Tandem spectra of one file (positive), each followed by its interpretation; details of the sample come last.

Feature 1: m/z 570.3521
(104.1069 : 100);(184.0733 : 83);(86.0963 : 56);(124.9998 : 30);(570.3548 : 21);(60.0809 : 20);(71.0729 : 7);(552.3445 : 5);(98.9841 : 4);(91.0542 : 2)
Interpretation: Composition C30H53NO7P+; not identified further. Observed at 7.6 min.
Fragment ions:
- 60.0809: C3H10N+
- 86.0963: C5H12N+
- 104.1069: C5H14NO+
- 124.9998: C2H6O4P+
- 184.0733: C5H15NO4P+
- 552.3445: C30H51NO6P+ loss of H2O
- 570.3548: C30H53NO7P+ (precursor)

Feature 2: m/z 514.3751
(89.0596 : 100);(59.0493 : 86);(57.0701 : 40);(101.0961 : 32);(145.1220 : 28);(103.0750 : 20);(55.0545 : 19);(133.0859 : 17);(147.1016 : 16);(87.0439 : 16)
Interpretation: By mass alone: 147.1016 C7H15O3+, 145.1220 C8H17O2+, 133.0859 C6H13O3+, 103.0750 C5H11O2+, 101.0961 C6H13O+, 89.0596 C4H9O2+, 87.0439 C4H7O2+, 59.0493 C3H7O+, 57.0701 C4H9+, 55.0545 C4H7+. Possible markers: 133.0859 (polyethylene glycol unit), 89.0596 (polyethylene glycol unit). Candidate ion formulas, none certain: C28H52NO7+, score 0.16. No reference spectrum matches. Observed at 7.6 min.

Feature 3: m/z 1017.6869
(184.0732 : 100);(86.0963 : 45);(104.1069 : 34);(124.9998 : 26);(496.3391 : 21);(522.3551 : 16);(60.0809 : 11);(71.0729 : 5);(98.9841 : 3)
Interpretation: By mass alone: 104.1069 C5H14NO+, 86.0963 C5H12N+, 60.0809 C3H10N+. Possible markers: 104.1069 (choline). Formula: undetermined. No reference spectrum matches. Observed at 7.6 min.

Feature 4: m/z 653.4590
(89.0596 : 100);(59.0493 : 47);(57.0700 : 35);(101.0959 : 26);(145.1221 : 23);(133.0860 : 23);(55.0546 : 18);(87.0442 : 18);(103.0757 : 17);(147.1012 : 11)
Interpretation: Ion formula probably C32H65N2O11+. Another ion of the same compound would help confirm this. Observed at 7.6 min.
Fragment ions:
- 55.0546: C4H7+
- 57.0700: C4H9+
- 59.0493: C3H7O+
- 87.0442: C4H7O2+
- 89.0596: C4H9O2+
- 101.0959: C6H13O+
- 103.0757: C5H11O2+
- 133.0860: C6H13O3+
- 145.1221: C8H17O2+
- 147.1012: C7H15O3+

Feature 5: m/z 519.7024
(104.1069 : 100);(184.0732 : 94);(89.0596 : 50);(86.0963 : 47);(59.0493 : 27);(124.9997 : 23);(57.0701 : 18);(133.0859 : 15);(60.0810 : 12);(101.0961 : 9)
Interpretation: By mass alone: 133.0859 C6H13O3+, 104.1069 C5H14NO+, 101.0961 C6H13O+, 89.0596 C4H9O2+, 86.0963 C5H12N+, 60.0810 C3H10N+, 59.0493 C3H7O+, 57.0701 C4H9+. Possible markers: 104.1069 (choline), 89.0596 (polyethylene glycol unit). Formula: undetermined. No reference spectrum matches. Observed at 7.7 min.

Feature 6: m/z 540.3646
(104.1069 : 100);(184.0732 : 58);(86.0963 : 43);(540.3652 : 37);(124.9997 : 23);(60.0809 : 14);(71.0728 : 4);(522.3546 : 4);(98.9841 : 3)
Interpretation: Likely formula C26H54NO8P ([M+H]+, ion C26H55NO8P+). Observed at 7.7 min.
Fragment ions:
- 60.0809: C3H10N+
- 86.0963: C5H12N+
- 104.1069: C5H14NO+
- 124.9997: C2H6O4P+
- 184.0732: C5H15NO4P+
- 522.3546: C26H53NO7P+ loss of H2O
- 540.3652: C26H55NO8P+ (precursor)

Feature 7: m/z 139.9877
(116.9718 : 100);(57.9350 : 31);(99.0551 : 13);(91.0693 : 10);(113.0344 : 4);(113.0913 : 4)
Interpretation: Reads as inorganic or metal-containing ion. A better scan would help confirm this. Observed at 7.7 min.

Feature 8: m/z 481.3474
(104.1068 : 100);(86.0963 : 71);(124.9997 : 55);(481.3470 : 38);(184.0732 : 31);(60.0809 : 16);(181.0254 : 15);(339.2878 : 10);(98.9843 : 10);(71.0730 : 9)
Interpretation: By mass alone: 104.1068 C5H14NO+, 86.0963 C5H12N+, 60.0809 C3H10N+. Possible markers: 104.1068 (choline). Formula: undetermined. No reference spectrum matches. Observed at 7.8 min.

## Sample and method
Organism: Mus musculus
Acquired on: Q Exactive
This injection: extract: 70% methanol; genotype: wild type; material: blood serum
Data set: BAAT knockout mouse metabolome
